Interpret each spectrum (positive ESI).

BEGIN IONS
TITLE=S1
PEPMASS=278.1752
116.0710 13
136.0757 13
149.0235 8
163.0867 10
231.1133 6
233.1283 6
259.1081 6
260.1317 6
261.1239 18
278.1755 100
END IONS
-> Likely formula C16H23NO3 ([M+H]+, ion C16H24NO3+). Observed at 2.7 min.
Peak formulas, by exact mass: 116.0710: C5H10NO2+; 136.0757: C8H10NO+; 149.0235: C8H5O3+; 278.1755: C16H24NO3+ precursor

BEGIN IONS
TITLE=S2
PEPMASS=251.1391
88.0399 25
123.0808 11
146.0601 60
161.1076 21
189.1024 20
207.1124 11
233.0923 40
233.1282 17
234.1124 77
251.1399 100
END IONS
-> Likely formula C13H18N2O3 ([M+H]+, ion C13H19N2O3+). Observed at 2.7 min.
Peak formulas, by exact mass: 88.0399: C3H6NO2+; 146.0601: C9H8NO+; 161.1076: C10H13N2+ (C3H6O3 lost); 189.1024: C11H13N2O+ (C2H6O2 lost); 234.1124: C13H16NO3+ (NH3 lost); 251.1399: C13H19N2O3+ precursor

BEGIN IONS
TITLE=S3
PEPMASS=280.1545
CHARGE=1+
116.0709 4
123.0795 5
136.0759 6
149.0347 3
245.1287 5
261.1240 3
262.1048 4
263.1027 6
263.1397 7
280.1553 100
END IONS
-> Best ion formula, uncertain: C15H22NO4+. Observed at 2.7 min.

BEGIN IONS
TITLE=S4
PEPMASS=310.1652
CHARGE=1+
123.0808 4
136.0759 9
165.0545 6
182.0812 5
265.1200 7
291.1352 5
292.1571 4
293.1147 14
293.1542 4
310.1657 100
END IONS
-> Best ion formula, uncertain: C16H24NO5+. This scan alone may not settle the call. Observed at 2.6 min.
Peak formulas, by exact mass: 136.0759: C8H10NO+; 165.0545: C9H9O3+; 182.0812: C9H12NO3+; 310.1657: C16H24NO5+ precursor

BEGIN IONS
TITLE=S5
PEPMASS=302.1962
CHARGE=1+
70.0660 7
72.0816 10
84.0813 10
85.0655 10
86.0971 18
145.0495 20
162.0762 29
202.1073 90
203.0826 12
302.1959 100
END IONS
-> Likely formula C15H27NO5 ([M+H]+, ion C15H28NO5+). Observed at 2.6 min.
Chance of each structure for C15H27NO5 [M+H]+: CC1(C)CC(O)CC(C)(C)N1CCOC(=O)CCOC=O 38%; CC1(C)CC(O)CC(C)(C)N1CCOC(=O)CCC(=O)O 18%; none of these 44%
Peak formulas, by exact mass: 70.0660: C4H8N+; 72.0816: C4H10N+; 84.0813: C5H10N+; 85.0655: C5H9O+; 86.0971: C5H12N+; 145.0495: C6H9O4+; 162.0762: C6H12NO4+; 202.1073: C9H16NO4+; 302.1959: C15H28NO5+ precursor

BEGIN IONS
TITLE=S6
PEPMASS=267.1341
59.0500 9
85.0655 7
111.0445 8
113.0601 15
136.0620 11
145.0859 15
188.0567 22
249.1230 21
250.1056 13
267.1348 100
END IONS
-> Likely formula C13H18N2O4 ([M+H]+, ion C13H19N2O4+). Observed at 2.8 min.
Peak formulas, by exact mass: 59.0500: C3H7O+; 85.0655: C5H9O+; 111.0445: C6H7O2+; 113.0601: C6H9O2+; 145.0859: C7H13O3+; 267.1348: C13H19N2O4+ precursor

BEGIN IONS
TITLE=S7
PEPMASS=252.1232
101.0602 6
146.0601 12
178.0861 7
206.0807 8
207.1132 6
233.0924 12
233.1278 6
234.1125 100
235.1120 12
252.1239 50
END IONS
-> Likely formula C13H17NO4 ([M+H]+, ion C13H18NO4+). This scan alone may not settle the call. Observed at 2.7 min.
Peak formulas, by exact mass: 101.0602: C5H9O2+; 146.0601: C9H8NO+; 178.0861: C10H12NO2+ (C3H6O2 lost); 234.1125: C13H16NO3+ (H2O lost); 252.1239: C13H18NO4+ precursor

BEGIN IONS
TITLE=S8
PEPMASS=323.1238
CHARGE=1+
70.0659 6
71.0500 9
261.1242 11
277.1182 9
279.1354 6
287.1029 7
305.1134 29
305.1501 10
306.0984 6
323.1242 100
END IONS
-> Likely formula C15H18N2O6 ([M+H]+, ion C15H19N2O6+). Observed at 2.7 min.
Chance of each structure for C15H18N2O6 [M+H]+: Dietziamide B, CC=C1NC(=O)C(C(C2=C(O)C(=CC)NC2=O)C(O)CO)=C1O 14%; O=C(O)C1=NC(C(=O)O)CC(C=CN2CCCCC2C(=O)O)=C1 (in silico) 5%; O=C(O)C(Cc1ccc(O)cc1)NC(=O)C1CCCN1C(=O)O (in silico) 4%; none of these 77%
Peak formulas, by exact mass: 70.0659: C4H8N+; 71.0500: C4H7O+; 261.1242: C14H17N2O3+ (CH2O3 lost); 277.1182: C14H17N2O4+ (CH2O2 lost); 279.1354: C14H19N2O4+ (CO2 lost); 287.1029: C15H15N2O4+ (2 H2O lost); 305.1134: C15H17N2O5+ (H2O lost); 306.0984: C15H16NO6+ (NH3 lost); 323.1242: C15H19N2O6+ precursor

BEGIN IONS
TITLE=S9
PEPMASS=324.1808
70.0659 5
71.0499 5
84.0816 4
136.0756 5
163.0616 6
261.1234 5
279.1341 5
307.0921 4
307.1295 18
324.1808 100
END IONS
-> Best ion formula, uncertain: C17H26NO5+. Observed at 2.7 min.

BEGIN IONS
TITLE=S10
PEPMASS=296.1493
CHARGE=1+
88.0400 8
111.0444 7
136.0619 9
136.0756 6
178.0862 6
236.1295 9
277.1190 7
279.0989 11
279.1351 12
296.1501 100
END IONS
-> Best ion formula, uncertain: C15H22NO5+. This scan alone may not settle the call. Observed at 2.6 min.
Peak formulas, by exact mass: 88.0400: C3H6NO2+; 111.0444: C6H7O2+; 136.0756: C8H10NO+; 178.0862: C10H12NO2+; 236.1295: C13H18NO3+ (C2H4O2 lost); 296.1501: C15H22NO5+ precursor

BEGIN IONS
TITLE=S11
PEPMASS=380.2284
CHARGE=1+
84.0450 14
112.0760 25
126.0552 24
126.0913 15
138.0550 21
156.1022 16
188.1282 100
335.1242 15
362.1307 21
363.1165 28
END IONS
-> Best ion formula, uncertain: C17H34NO8+. The call may need more than this one scan. Observed at 2.7 min.
Peak formulas, by exact mass: 156.1022: C8H14NO2+; 188.1282: C9H18NO3+

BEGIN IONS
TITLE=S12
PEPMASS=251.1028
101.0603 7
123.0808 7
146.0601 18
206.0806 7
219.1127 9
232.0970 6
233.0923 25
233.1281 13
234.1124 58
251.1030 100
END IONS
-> The ion is C12H15N2O4+. Observed at 2.8 min.

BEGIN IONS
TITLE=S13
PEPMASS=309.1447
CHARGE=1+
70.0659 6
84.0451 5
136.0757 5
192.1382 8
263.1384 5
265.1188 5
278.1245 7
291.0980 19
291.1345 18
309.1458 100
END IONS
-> Likely formula C15H20N2O5 ([M+H]+, ion C15H21N2O5+). Observed at 2.8 min.
Peak formulas, by exact mass: 70.0659: C4H8N+; 84.0451: C4H6NO+; 136.0757: C8H10NO+; 192.1382: C12H18NO+; 265.1188: C13H17N2O4+ (C2H4O lost); 291.1345: C15H19N2O4+ (H2O lost); 309.1458: C15H21N2O5+ precursor

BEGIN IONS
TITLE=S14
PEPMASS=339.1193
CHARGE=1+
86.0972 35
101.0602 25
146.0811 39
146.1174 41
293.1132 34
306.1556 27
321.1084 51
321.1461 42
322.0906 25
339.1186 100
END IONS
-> Best ion formula, uncertain: C15H19N2O7+. Observed at 2.7 min.
Chance of each structure for C15H18N2O7 [M+H]+: COc1cc(N2C(=O)NC(CCC(=O)O)C2=O)cc(OC)c1OC 18%; none of these 82%
Peak formulas, by exact mass: 86.0972: C5H12N+; 101.0602: C5H9O2+; 146.0811: C6H12NO3+; 293.1132: C14H17N2O5+ (CH2O2 lost); 321.1084: C15H17N2O6+ (H2O lost); 339.1186: C15H19N2O7+ precursor

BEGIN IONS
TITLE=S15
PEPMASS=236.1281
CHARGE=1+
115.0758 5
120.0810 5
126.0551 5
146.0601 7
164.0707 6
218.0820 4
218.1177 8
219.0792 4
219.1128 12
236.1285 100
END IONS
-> Likely formula C13H17NO3 ([M+H]+, ion C13H18NO3+). Observed at 2.7 min.
Peak formulas, by exact mass: 115.0758: C6H11O2+; 120.0810: C8H10N+; 126.0551: C6H8NO2+; 146.0601: C9H8NO+ (C4H10O2 lost); 164.0707: C9H10NO2+ (C4H8O lost); 218.1177: C13H16NO2+ (H2O lost); 236.1285: C13H18NO3+ precursor

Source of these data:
Listed for the study as a whole: Synechococcus, environmental samples
Mass spectrometer: Q Exactive
Method: Pos mode, MS2
Title: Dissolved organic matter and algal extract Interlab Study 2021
